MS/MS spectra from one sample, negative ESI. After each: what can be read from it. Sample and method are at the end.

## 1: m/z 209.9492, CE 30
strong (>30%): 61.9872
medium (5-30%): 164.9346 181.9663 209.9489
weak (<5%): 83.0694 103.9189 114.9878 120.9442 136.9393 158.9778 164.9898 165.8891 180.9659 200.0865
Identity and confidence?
Reads as inorganic or metal-containing ion. Retention time: 0.7 min.

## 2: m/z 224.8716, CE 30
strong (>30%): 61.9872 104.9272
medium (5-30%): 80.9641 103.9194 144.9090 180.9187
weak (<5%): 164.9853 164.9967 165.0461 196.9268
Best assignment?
Reads as inorganic or metal-containing ion. The spectrum may be mixed. Retention time: 0.7 min.

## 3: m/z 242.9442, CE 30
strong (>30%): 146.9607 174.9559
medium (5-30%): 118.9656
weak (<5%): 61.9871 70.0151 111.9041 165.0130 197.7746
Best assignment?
Reads as inorganic or metal-containing ion. A better scan would help confirm this. Retention time: 0.7 min.

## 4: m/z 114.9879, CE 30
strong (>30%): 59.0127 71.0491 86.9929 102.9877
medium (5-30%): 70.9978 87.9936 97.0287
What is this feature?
Neutral losses: CO to 86.9929. No confident formula. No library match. The spectrum may be mixed. Retention time: 0.7 min.

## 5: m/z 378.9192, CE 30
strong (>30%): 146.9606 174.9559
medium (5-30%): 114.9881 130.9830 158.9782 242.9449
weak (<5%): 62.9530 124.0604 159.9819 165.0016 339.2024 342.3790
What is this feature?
Reads as inorganic or metal-containing ion. A better scan would help confirm this. Retention time: 0.7 min.

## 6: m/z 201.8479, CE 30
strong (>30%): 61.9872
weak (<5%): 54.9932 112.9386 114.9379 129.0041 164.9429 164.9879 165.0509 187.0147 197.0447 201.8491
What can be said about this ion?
Reads as inorganic or metal-containing ion. Retention time: 0.7 min.

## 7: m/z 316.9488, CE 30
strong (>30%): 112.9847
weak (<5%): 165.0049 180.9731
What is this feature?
Reads as inorganic or metal-containing ion. A better scan would help confirm this. Retention time: 0.8 min.

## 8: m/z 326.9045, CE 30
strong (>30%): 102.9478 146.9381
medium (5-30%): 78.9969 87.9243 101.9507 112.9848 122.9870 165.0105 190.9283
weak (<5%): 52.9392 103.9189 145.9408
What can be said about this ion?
Reads as inorganic or metal-containing ion. Retention time: 0.7 min.

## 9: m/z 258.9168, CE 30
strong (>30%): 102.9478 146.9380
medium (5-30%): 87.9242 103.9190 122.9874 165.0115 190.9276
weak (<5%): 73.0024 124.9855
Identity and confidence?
Reads as inorganic or metal-containing ion. Retention time: 0.7 min.

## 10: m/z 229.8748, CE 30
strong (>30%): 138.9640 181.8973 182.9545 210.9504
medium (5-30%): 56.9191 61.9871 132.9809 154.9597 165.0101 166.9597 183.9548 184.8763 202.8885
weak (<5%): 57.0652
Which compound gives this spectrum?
Reads as inorganic or metal-containing ion. Retention time: 0.7 min.

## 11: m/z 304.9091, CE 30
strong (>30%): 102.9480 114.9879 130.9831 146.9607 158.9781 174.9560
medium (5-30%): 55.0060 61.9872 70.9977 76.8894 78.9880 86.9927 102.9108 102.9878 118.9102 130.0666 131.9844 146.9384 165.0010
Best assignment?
Reads as inorganic or metal-containing ion. Retention time: 0.7 min.

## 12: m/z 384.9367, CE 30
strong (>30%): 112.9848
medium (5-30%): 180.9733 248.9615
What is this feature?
Likely salt cluster ion: C6O6F9Na2-. Retention time: 0.8 min.

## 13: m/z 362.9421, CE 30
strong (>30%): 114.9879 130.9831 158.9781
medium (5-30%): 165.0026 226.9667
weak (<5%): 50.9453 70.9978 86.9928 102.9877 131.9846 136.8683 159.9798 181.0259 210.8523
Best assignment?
Reads as inorganic or metal-containing ion. Retention time: 0.7 min.

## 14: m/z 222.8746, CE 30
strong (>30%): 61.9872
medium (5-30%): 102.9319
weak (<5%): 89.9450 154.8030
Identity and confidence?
Reads as inorganic or metal-containing ion. Retention time: 0.7 min.

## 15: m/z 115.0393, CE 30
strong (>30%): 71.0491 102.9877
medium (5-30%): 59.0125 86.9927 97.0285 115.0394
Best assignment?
Neutral losses: CO2 to 71.0491. Peaks explained: 97.0285 C5H5O2-, 71.0491 C4H7O-. Ion C5H7O3-, likely [M-H]- of C5H8O3; structure open. The spectrum may be mixed. Retention time: 0.7 min.
Ranked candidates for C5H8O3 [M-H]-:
5-oxopentanoate, O=CCCCC(=O)O: 18%
Levulinic acid, CC(=O)CCC(=O)O: 7%
4-hydroxypent-2-enoic acid, CC(O)C=CC(=O)O: 6%
2-Methylacetoacetic acid, CC(=O)C(C)C(=O)O: 4%
5-hydroxypent-4-enoic acid, O=C(O)CCC=CO (in silico): 3%
none of these: 62%

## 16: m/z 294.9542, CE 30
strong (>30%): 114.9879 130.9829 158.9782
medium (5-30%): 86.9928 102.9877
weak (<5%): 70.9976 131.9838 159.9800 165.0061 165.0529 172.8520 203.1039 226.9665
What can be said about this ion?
Reads as inorganic or metal-containing ion. Retention time: 0.7 min.

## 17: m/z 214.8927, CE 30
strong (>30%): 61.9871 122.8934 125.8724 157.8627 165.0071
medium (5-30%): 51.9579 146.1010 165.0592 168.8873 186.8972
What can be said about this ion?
Reads as inorganic or metal-containing ion. The spectrum may be mixed. Retention time: 0.7 min.

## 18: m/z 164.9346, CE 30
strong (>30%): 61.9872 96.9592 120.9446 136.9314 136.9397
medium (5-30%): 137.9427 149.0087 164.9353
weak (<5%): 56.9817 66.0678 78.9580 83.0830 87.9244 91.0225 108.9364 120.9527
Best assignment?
Reads as inorganic or metal-containing ion. The spectrum may be mixed. Retention time: 0.7 min.

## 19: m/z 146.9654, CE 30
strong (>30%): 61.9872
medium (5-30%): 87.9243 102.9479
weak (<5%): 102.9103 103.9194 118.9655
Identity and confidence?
Reads as inorganic or metal-containing ion. A better scan would help confirm this. The spectrum may be mixed. Retention time: 0.7 min.

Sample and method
Sample origin: Homo sapiens
Instrument: Thermo Q Exactive Orbitrap
Preparation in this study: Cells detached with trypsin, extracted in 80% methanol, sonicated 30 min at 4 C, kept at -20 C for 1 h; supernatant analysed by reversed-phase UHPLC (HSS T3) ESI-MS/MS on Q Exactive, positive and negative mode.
Material: cultured cells
Time: 24 h
Method: negative mode, reversed phase
Treatment: normoxia (control)
Strain: T24 bladder cancer cell line
Study: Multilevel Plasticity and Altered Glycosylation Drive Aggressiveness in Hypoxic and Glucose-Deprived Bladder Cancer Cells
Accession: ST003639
